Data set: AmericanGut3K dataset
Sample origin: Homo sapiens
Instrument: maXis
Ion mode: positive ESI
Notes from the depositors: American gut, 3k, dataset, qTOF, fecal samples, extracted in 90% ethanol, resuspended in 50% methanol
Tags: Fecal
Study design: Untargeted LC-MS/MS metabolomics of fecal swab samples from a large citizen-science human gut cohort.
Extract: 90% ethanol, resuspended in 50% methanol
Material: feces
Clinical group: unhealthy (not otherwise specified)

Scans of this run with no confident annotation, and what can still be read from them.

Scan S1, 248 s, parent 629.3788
80.0534:23%,
87.0425:18%,
89.0596:95% <C4H9O2+>,
102.0672:23%,
133.0856:100%,
177.1127:66%,
199.1268:38%,
221.1339:18%,
254.1412:21%,
629.3779:31% <precursor>
Call: Best ion formula, uncertain: C29H57O14+. This scan alone may not settle the call.
Possible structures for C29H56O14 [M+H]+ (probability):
  C#CCOCCOCCOCCOCCOCCOCCOCCOCCOCCOCCOCCOCCOCCO, p=0.27
  none of these, p=0.73

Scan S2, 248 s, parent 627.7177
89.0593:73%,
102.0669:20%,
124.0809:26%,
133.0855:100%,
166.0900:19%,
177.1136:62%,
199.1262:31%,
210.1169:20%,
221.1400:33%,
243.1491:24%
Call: By mass alone: 89.0593 C4H9O2+. Often a marker: 89.0593 (polyethylene glycol unit); isomers are possible. No confident formula. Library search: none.

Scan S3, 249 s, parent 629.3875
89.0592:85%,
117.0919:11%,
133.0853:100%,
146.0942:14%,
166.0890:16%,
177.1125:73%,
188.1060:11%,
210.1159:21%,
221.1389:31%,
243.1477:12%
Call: By mass alone: 89.0592 C4H9O2+. Often a marker: 89.0592 (polyethylene glycol unit); isomers are possible. No confident formula. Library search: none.

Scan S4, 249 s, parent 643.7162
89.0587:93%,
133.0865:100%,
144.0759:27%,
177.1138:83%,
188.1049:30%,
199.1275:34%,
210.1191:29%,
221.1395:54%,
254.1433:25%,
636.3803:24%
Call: By mass alone: 144.0759 C5H10N3O2+, 89.0587 C4H9O2+. Often a marker: 89.0587 (polyethylene glycol unit); isomers are possible. No confident formula. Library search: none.

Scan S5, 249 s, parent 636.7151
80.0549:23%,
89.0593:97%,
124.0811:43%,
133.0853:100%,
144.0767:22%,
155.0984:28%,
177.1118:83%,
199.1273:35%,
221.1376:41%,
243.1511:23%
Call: By mass alone: 89.0593 C4H9O2+. Often a marker: 89.0593 (polyethylene glycol unit); isomers are possible. No confident formula. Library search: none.

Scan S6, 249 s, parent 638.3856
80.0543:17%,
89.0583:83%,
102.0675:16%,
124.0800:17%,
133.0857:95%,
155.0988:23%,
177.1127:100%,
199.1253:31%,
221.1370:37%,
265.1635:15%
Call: No confident formula. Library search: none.

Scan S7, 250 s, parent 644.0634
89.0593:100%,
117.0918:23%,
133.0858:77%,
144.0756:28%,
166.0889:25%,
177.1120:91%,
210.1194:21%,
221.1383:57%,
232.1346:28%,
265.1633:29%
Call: By mass alone: 144.0756 C5H10N3O2+, 117.0918 C6H13O2+, 89.0593 C4H9O2+. Often a marker: 89.0593 (polyethylene glycol unit); isomers are possible. No confident formula. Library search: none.

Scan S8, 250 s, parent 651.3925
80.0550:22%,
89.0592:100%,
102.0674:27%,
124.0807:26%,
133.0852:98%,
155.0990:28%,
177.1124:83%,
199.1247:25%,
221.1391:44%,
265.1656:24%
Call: By mass alone: 89.0592 C4H9O2+. Often a marker: 89.0592 (polyethylene glycol unit); isomers are possible. No confident formula. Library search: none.

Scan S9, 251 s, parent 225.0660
179.0600:40% <C12H7N2+>,
180.0634:5%,
207.0560:82% <C13H7N2O+>,
208.0593:12%,
225.0649:100% <precursor>
Call: Likely phenazine-1-carboxylic acid, O=C(O)c1cccc2nc3ccccc3nc12 (C13H8N2O2, [M+H]+). Class: Diazanaphthalenes. This scan alone may not settle the call.
Possible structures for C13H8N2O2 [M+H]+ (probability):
  phenazine-1-carboxylic acid, O=C(O)c1cccc2nc3ccccc3nc12, p=0.84
  none of these, p=0.16

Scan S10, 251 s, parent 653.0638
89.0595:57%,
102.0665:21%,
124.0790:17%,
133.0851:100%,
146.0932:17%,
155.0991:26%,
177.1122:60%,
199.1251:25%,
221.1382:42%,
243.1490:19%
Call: By mass alone: 89.0595 C4H9O2+. Often a marker: 89.0595 (polyethylene glycol unit); isomers are possible. No confident formula. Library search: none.

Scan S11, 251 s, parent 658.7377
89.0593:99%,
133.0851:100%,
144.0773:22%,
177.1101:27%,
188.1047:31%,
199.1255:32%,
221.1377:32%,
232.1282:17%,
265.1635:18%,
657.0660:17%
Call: By mass alone: 89.0593 C4H9O2+. Often a marker: 89.0593 (polyethylene glycol unit); isomers are possible. No confident formula. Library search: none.

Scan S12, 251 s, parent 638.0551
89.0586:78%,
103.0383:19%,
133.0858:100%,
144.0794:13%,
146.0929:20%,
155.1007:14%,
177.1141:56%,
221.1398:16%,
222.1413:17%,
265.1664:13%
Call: By mass alone: 103.0383 C4H7O3+, 89.0586 C4H9O2+. Often a marker: 89.0586 (polyethylene glycol unit); isomers are possible. No confident formula. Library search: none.

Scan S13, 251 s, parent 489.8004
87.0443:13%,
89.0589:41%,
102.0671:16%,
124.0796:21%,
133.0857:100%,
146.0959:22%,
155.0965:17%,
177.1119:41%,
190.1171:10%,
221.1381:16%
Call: By mass alone: 146.0959 C10H12N+, 89.0589 C4H9O2+, 87.0443 C4H7O2+. Often a marker: 89.0589 (polyethylene glycol unit); isomers are possible. No confident formula. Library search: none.

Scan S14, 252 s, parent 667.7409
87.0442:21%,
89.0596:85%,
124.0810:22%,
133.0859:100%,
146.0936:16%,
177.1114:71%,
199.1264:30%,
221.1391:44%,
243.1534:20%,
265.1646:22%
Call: By mass alone: 89.0596 C4H9O2+, 87.0442 C4H7O2+. Often a marker: 89.0596 (polyethylene glycol unit); isomers are possible. No confident formula. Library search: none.

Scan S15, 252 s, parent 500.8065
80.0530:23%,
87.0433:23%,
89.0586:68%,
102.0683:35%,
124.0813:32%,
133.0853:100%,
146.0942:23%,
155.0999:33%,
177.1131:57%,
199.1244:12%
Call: By mass alone: 89.0586 C4H9O2+, 87.0433 C4H7O2+. Often a marker: 89.0586 (polyethylene glycol unit); isomers are possible. No confident formula. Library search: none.

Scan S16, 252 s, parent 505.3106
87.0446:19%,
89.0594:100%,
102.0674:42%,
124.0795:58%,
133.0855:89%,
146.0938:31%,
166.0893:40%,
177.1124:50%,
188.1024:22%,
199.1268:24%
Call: By mass alone: 89.0594 C4H9O2+, 87.0446 C4H7O2+. Often a marker: 89.0594 (polyethylene glycol unit); isomers are possible. No confident formula. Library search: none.

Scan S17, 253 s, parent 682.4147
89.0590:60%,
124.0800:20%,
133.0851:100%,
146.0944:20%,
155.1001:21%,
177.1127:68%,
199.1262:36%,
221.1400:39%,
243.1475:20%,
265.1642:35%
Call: By mass alone: 89.0590 C4H9O2+. Often a marker: 89.0590 (polyethylene glycol unit); isomers are possible. No confident formula. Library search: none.

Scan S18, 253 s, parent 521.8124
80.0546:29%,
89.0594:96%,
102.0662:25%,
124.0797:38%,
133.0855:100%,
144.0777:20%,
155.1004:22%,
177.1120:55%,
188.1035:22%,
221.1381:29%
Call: By mass alone: 89.0594 C4H9O2+. Often a marker: 89.0594 (polyethylene glycol unit); isomers are possible. No confident formula. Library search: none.

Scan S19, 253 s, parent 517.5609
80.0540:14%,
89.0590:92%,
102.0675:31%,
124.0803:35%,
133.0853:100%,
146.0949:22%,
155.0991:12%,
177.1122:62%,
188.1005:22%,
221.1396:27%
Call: By mass alone: 89.0590 C4H9O2+. Often a marker: 89.0590 (polyethylene glycol unit); isomers are possible. No confident formula. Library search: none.

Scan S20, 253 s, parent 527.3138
80.0543:19%,
89.0587:97%,
102.0676:17%,
124.0801:29%,
133.0861:100%,
155.0988:18%,
177.1134:44%,
199.1275:17%,
221.1403:18%,
265.1659:22% <C15H23NO3+•>
Call: Best ion formula, uncertain: C30H43N2O6+. Another ion of the same compound would help confirm this.

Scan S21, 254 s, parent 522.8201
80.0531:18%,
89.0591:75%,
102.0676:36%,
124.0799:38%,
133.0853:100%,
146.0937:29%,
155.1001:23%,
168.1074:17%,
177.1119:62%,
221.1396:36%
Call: By mass alone: 89.0591 C4H9O2+. Often a marker: 89.0591 (polyethylene glycol unit); isomers are possible. No confident formula. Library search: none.

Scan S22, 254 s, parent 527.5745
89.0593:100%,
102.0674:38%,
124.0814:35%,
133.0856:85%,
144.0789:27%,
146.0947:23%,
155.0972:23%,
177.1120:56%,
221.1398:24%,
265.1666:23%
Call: By mass alone: 89.0593 C4H9O2+. Often a marker: 89.0593 (polyethylene glycol unit); isomers are possible. No confident formula. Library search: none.

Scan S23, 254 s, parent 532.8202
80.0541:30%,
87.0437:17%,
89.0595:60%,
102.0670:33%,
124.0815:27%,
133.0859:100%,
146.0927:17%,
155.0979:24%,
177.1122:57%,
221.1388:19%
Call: By mass alone: 89.0595 C4H9O2+, 87.0437 C4H7O2+. Often a marker: 89.0595 (polyethylene glycol unit); isomers are possible. No confident formula. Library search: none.

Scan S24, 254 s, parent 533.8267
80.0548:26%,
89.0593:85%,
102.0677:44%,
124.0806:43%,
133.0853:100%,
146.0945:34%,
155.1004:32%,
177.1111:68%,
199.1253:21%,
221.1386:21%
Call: By mass alone: 89.0593 C4H9O2+. Often a marker: 89.0593 (polyethylene glycol unit); isomers are possible. No confident formula. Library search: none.

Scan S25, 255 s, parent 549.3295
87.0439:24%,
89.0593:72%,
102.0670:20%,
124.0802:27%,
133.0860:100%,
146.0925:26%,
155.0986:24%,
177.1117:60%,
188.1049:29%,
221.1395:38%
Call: By mass alone: 89.0593 C4H9O2+, 87.0439 C4H7O2+. Often a marker: 89.0593 (polyethylene glycol unit); isomers are possible. No confident formula. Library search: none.

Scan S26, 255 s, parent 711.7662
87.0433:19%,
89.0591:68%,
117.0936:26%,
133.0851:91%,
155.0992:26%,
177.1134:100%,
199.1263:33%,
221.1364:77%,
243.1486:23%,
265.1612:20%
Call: By mass alone: 89.0591 C4H9O2+, 87.0433 C4H7O2+. Often a marker: 89.0591 (polyethylene glycol unit); isomers are possible. No confident formula. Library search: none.

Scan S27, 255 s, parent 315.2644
155.1434:4% <C10H19O+>,
212.2008:100% <C13H26NO+>,
213.2044:18%,
315.2651:10% <precursor>
Call: Tentatively 2-[3-(decanoylamino)propyl-dimethylazaniumyl]acetate, CCCCCCCCCC(=O)NCCC[N+](C)(C)CC(=O)[O-] (C17H34N2O3, [M+H]+).
Possible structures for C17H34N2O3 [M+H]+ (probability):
  2-[3-(decanoylamino)propyl-dimethylazaniumyl]acetate, CCCCCCCCCC(=O)NCCC[N+](C)(C)CC(=O)[O-], p=0.54
  none of these, p=0.46

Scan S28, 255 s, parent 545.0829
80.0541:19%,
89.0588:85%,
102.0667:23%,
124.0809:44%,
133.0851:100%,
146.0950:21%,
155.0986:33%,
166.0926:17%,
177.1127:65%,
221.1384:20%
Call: By mass alone: 89.0588 C4H9O2+. Often a marker: 89.0588 (polyethylene glycol unit); isomers are possible. No confident formula. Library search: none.

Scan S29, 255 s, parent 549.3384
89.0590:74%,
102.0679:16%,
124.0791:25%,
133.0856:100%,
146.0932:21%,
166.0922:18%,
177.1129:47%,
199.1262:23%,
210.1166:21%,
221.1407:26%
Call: By mass alone: 89.0590 C4H9O2+. Often a marker: 89.0590 (polyethylene glycol unit); isomers are possible. No confident formula. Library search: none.

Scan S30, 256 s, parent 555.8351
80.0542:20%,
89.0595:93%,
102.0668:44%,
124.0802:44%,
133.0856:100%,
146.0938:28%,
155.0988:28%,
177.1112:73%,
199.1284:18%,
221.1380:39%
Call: By mass alone: 89.0595 C4H9O2+. Often a marker: 89.0595 (polyethylene glycol unit); isomers are possible. No confident formula. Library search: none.

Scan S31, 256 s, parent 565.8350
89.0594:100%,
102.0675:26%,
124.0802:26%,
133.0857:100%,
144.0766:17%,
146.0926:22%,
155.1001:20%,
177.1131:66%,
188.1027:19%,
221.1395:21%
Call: By mass alone: 89.0594 C4H9O2+. Often a marker: 89.0594 (polyethylene glycol unit); isomers are possible. No confident formula. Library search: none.

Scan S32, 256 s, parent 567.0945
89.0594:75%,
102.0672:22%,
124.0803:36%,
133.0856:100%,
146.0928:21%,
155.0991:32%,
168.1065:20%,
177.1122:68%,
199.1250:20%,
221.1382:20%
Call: By mass alone: 89.0594 C4H9O2+. Often a marker: 89.0594 (polyethylene glycol unit); isomers are possible. No confident formula. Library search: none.

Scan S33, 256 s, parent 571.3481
80.0552:23%,
89.0591:100% <C4H9O2+>,
102.0671:31%,
124.0812:20%,
133.0853:79%,
155.0988:23%,
166.0916:24%,
177.1104:45%,
199.1249:23%,
221.1378:32%
Call: Ion C30H51O10+, likely [M+H]+ of C30H50O10; structure open. This scan alone may not settle the call.
Possible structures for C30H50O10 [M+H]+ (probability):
  CC(CCC(=O)O)C1CCC2C3C(O)CC4CC(OC5OC(CO)C(O)C(O)C5O)CCC4(C)C3CC(O)C12C, p=0.15
  CC(CCC(=O)O)C1CCC2C3C(O)C(O)C4CC(OC5OC(CO)C(O)C(O)C5O)CCC4(C)C3CCC12C, p=0.04
  none of these, p=0.81

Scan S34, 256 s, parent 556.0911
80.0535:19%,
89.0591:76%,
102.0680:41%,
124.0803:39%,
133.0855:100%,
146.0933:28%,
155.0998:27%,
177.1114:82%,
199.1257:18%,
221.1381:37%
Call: By mass alone: 89.0591 C4H9O2+. Often a marker: 89.0591 (polyethylene glycol unit); isomers are possible. No confident formula. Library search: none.
